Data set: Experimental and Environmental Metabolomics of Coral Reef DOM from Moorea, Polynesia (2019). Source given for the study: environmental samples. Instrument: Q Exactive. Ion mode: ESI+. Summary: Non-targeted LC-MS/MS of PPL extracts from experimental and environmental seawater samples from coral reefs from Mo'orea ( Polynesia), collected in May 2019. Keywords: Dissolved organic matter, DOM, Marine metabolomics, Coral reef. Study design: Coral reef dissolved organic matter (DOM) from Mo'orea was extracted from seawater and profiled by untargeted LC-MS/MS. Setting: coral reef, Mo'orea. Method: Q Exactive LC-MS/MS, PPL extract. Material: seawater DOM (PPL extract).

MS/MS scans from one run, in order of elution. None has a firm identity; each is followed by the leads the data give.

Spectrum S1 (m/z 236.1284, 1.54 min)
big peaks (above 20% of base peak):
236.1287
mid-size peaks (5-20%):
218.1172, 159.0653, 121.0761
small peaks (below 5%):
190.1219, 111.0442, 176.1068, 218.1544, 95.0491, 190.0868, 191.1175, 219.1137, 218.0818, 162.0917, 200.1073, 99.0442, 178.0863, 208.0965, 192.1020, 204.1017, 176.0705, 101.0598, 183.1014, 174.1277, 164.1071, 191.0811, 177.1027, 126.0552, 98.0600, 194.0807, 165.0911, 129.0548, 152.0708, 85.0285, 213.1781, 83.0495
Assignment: C13H18NO3+; most likely C13H17NO3 as [M+H]+. No structure assigned.
Peak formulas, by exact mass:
m/z 236.1287 C13H18NO3+ precursor
m/z 218.1172 C13H16NO2+ loss of H2O
m/z 208.0965 C11H14NO3+ loss of C2H4
m/z 204.1017 C12H14NO2+ loss of CH4O
m/z 200.1073 C13H14NO+ loss of 2 H2O
m/z 194.0807 C10H12NO3+ loss of C3H6
m/z 192.1020 C11H14NO2+ loss of C2H4O
m/z 190.1219 C12H16NO+ loss of CH2O2
m/z 190.0868 C11H12NO2+ loss of C2H6O
m/z 183.1014 C10H15O3+ loss of C3H3N
m/z 178.0863 C10H12NO2+ loss of C3H6O
m/z 176.1068 C11H14NO+ loss of C2H4O2
m/z 176.0705 C10H10NO2+ loss of C3H8O
m/z 174.1277 C12H16N+ loss of CH2O3
m/z 165.0911 C10H13O2+ loss of C3H5NO
m/z 164.1071 C10H14NO+ loss of C3H4O2
m/z 162.0917 C10H12NO+ loss of C3H6O2
m/z 152.0708 C8H10NO2+ loss of C5H8O
m/z 129.0548 C6H9O3+
m/z 126.0552 C6H8NO2+
m/z 111.0442 C6H7O2+
m/z 101.0598 C5H9O2+
m/z 99.0442 C5H7O2+
m/z 98.0600 C5H8NO+
m/z 95.0491 C6H7O+
m/z 85.0285 C4H5O2+
m/z 83.0495 C5H7O+

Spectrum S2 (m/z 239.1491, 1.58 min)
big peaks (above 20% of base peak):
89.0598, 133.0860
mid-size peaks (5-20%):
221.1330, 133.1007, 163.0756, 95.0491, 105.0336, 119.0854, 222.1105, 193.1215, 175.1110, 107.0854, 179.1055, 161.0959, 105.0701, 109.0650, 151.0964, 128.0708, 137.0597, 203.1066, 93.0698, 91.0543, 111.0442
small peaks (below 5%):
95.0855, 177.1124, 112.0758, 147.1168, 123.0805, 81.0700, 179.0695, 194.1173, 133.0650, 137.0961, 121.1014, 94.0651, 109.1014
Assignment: Low-mass fragments fit 151.0964 C6H15O4+, 133.0860 C6H13O3+, 128.0708 C6H10NO2+, 89.0598 C4H9O2+. Often a marker: 133.0860 (polyethylene glycol unit), 89.0598 (polyethylene glycol unit); isomers are possible. Formula candidates: C10H23O6+, score 0.48.

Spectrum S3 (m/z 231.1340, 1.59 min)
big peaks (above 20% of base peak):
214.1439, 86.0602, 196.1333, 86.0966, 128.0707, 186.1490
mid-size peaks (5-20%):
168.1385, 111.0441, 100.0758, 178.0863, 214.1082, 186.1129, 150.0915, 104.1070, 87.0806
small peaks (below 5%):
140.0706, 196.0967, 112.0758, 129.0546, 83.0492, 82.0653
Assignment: C10H19N2O4+; most likely C10H18N2O4 as [M+H]+. No structure assigned.

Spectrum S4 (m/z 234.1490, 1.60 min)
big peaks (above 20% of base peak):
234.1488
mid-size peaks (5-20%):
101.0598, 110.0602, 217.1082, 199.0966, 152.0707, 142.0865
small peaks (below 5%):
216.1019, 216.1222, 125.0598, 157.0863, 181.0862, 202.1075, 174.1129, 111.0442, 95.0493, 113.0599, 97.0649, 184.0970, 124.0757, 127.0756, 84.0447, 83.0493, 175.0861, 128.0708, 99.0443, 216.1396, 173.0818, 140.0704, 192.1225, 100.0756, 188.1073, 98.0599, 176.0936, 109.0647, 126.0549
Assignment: Best ion formula, uncertain: C14H20NO2+. A better scan would help confirm this.
Peak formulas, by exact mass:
m/z 234.1488 C14H20NO2+ precursor
m/z 188.1073 C12H14NO+ loss of C2H6O
m/z 152.0707 C8H10NO2+ loss of C6H10
m/z 142.0865 C7H12NO2+ loss of C7H8
m/z 140.0704 C7H10NO2+ loss of C7H10
m/z 128.0708 C6H10NO2+
m/z 127.0756 C7H11O2+
m/z 126.0549 C6H8NO2+
m/z 125.0598 C7H9O2+
m/z 124.0757 C7H10NO+
m/z 113.0599 C6H9O2+
m/z 111.0442 C6H7O2+
m/z 110.0602 C6H8NO+
m/z 109.0647 C7H9O+
m/z 101.0598 C5H9O2+
m/z 100.0756 C5H10NO+
m/z 99.0443 C5H7O2+
m/z 98.0599 C5H8NO+
m/z 97.0649 C6H9O+
m/z 95.0493 C6H7O+
m/z 84.0447 C4H6NO+
m/z 83.0493 C5H7O+

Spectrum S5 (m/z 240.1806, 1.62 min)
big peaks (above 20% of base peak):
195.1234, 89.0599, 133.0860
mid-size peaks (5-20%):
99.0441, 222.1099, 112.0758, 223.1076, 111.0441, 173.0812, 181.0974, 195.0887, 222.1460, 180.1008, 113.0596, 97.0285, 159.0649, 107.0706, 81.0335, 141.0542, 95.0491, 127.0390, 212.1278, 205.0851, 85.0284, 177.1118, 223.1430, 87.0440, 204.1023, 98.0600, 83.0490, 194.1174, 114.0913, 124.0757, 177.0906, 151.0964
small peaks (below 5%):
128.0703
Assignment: C10H26NO5+; most likely C10H22O5 as [M+NH4]+. No structure assigned. A better scan would help confirm this.
Peak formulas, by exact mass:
m/z 195.1234 C8H19O5+ loss of C2H7N
m/z 177.1118 C8H17O4+ loss of C2H9NO
m/z 151.0964 C6H15O4+ loss of C4H11NO
m/z 113.0596 C6H9O2+
m/z 111.0441 C6H7O2+
m/z 107.0706 C4H11O3+
m/z 99.0441 C5H7O2+
m/z 97.0285 C5H5O2+
m/z 95.0491 C6H7O+
m/z 89.0599 C4H9O2+
m/z 87.0440 C4H7O2+
m/z 85.0284 C4H5O2+
m/z 83.0490 C5H7O+
m/z 81.0335 C5H5O+

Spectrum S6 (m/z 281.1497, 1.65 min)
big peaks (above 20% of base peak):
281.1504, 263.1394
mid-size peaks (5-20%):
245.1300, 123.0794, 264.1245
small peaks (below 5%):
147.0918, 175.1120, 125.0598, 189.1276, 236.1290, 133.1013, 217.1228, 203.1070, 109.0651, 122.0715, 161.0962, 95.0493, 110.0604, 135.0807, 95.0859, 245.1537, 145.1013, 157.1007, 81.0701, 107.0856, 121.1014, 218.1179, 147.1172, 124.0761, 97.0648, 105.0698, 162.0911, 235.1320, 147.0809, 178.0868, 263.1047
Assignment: Best ion formula, uncertain: C14H21N2O4+.
Peak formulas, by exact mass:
m/z 281.1504 C14H21N2O4+ precursor
m/z 263.1394 C14H19N2O3+ loss of H2O
m/z 236.1290 C13H18NO3+ loss of CH3NO
m/z 218.1179 C13H16NO2+ loss of CH5NO2
m/z 203.1070 C13H15O2+ loss of CH6N2O2
m/z 189.1276 C13H17O+ loss of CH4N2O3
m/z 178.0868 C10H12NO2+
m/z 175.1120 C12H15O+
m/z 162.0911 C10H12NO+
m/z 161.0962 C11H13O+
m/z 157.1007 C12H13+
m/z 147.1172 C11H15+
m/z 147.0918 C9H11N2+
m/z 147.0809 C10H11O+
m/z 145.1013 C11H13+
m/z 135.0807 C9H11O+
m/z 133.1013 C10H13+
m/z 125.0598 C7H9O2+
m/z 124.0761 C7H10NO+
m/z 121.1014 C9H13+
m/z 110.0604 C6H8NO+
m/z 109.0651 C7H9O+
m/z 107.0856 C8H11+
m/z 105.0698 C8H9+
m/z 97.0648 C6H9O+
m/z 95.0859 C7H11+
m/z 95.0493 C6H7O+
m/z 81.0701 C6H9+

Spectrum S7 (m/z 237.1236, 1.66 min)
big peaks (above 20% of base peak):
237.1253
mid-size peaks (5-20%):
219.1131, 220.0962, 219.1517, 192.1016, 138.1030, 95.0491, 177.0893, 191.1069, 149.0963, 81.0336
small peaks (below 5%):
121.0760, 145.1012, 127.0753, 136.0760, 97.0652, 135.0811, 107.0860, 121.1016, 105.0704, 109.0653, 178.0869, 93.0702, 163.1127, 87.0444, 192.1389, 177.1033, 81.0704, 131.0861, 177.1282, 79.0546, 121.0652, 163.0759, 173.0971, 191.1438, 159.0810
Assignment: Precursor loses NH3 to 220.0962, H2O to 219.1131, CH3NO to 192.1016, C2H4O2 to 177.1033. Low-mass fragments fit 149.0963 C10H13O+, 145.1012 C11H13+, 136.0760 C8H10NO+, 131.0861 C10H11+, 127.0753 C7H11O2+, 121.1016 C9H13+, 121.0760 C7H9N2+, 121.0652 C8H9O+, 109.0653 C7H9O+, 107.0860 C8H11+, 105.0704 C8H9+, 97.0652 C6H9O+, 95.0491 C6H7O+, 93.0702 C7H9+, 87.0444 C4H7O2+, 81.0704 C6H9+, 81.0336 C5H5O+, 79.0546 C6H7+. Often a marker: 136.0760 (tyrosine immonium); isomers are possible.

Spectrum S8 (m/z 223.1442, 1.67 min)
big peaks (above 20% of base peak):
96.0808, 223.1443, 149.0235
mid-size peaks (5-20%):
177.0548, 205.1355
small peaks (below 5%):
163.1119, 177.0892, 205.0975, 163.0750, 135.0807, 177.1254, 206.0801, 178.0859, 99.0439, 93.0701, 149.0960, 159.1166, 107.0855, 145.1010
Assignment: The ion is C12H19N2O2+. A better scan would help confirm this.
Peak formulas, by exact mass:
m/z 223.1443 C12H19N2O2+ precursor
m/z 96.0808 C6H10N+

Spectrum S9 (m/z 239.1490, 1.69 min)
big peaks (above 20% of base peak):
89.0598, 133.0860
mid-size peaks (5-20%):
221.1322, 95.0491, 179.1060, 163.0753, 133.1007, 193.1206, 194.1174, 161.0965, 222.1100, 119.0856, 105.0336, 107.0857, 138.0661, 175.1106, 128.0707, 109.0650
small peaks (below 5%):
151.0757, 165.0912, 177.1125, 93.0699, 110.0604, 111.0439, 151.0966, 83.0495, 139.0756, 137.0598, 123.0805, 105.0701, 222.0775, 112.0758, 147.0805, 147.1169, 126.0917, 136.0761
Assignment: Low-mass fragments fit 138.0661 C6H8N3O+, 133.0860 C6H13O3+, 128.0707 C6H10NO2+, 89.0598 C4H9O2+. Often a marker: 133.0860 (polyethylene glycol unit), 89.0598 (polyethylene glycol unit); isomers are possible. Formula candidates: C10H23O6+, score 0.42.

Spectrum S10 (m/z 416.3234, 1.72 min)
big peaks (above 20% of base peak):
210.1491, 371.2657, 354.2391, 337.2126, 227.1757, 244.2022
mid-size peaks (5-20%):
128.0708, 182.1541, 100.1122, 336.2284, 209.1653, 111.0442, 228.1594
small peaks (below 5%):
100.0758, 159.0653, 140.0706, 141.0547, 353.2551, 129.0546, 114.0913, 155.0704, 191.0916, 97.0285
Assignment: Precursor loses C2H7N to 371.2657. Low-mass fragments fit 128.0708 C6H10NO2+, 111.0442 C6H7O2+, 100.1122 C6H14N+.

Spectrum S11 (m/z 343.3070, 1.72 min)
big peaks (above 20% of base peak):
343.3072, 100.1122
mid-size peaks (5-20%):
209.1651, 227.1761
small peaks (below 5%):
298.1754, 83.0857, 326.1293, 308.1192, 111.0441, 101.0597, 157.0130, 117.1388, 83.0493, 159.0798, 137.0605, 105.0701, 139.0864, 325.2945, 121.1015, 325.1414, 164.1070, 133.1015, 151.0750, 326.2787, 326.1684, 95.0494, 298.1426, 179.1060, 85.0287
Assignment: Tentatively N,N'-bis(6-aminohexyl)hexanediamide, NCCCCCCNC(=O)CCCCC(=O)NCCCCCCN (C18H38N4O2, [M+H]+).
Ranked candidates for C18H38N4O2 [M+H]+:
N,N'-bis(6-aminohexyl)hexanediamide, NCCCCCCNC(=O)CCCCC(=O)NCCCCCCN (0.55)
not listed (0.45)
Peak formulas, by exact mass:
m/z 343.3072 C18H39N4O2+ precursor
m/z 227.1761 C12H23N2O2+
m/z 100.1122 C6H14N+
m/z 83.0857 C6H11+

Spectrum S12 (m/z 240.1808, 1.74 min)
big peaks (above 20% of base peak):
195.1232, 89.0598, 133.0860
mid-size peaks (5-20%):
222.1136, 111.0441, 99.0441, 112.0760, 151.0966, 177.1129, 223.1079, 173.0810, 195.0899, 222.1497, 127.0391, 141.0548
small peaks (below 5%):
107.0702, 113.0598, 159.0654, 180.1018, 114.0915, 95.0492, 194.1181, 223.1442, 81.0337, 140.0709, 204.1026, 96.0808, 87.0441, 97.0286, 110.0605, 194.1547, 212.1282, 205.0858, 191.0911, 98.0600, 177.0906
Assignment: C10H26NO5+; most likely C10H22O5 as [M+NH4]+. No structure assigned.
Ranked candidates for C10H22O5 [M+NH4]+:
3,6,9,12-Tetraoxatetradecan-1-ol, CCOCCOCCOCCOCCO (0.49)
not listed (0.51)
Peak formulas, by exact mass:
m/z 195.1232 C8H19O5+ loss of C2H7N
m/z 177.1129 C8H17O4+ loss of C2H9NO
m/z 151.0966 C6H15O4+ loss of C4H11NO
m/z 113.0598 C6H9O2+
m/z 111.0441 C6H7O2+
m/z 107.0702 C4H11O3+
m/z 99.0441 C5H7O2+
m/z 95.0492 C6H7O+
m/z 89.0598 C4H9O2+

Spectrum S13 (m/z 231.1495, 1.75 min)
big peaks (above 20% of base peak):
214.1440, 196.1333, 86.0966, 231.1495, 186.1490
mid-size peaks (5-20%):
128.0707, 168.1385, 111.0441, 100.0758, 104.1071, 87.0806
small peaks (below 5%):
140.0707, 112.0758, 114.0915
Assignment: Best ion formula, uncertain: C14H19N2O+. A better scan would help confirm this. Much of the strong signal is not assigned to this ion.

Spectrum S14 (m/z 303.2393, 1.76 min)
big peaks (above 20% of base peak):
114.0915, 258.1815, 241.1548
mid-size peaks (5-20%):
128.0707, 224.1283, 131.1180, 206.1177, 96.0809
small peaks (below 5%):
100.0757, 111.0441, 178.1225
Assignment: Precursor loses C2H7N to 258.1815. Low-mass fragments fit 131.1180 C6H15N2O+, 128.0707 C6H10NO2+, 114.0915 C6H12NO+, 96.0809 C6H10N+. Formula candidates: C14H31N4O3+, score 0.20.

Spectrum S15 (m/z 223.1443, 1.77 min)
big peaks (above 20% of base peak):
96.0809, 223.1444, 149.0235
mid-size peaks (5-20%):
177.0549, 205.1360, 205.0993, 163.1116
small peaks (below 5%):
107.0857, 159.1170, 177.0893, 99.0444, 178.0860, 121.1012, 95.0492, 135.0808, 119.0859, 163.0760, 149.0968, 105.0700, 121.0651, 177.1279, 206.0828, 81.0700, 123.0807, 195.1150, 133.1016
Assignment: The ion is C12H19N2O2+. A better scan would help confirm this.
Peak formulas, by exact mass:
m/z 223.1444 C12H19N2O2+ precursor
m/z 163.1116 C11H15O+ loss of CH4N2O
m/z 96.0809 C6H10N+
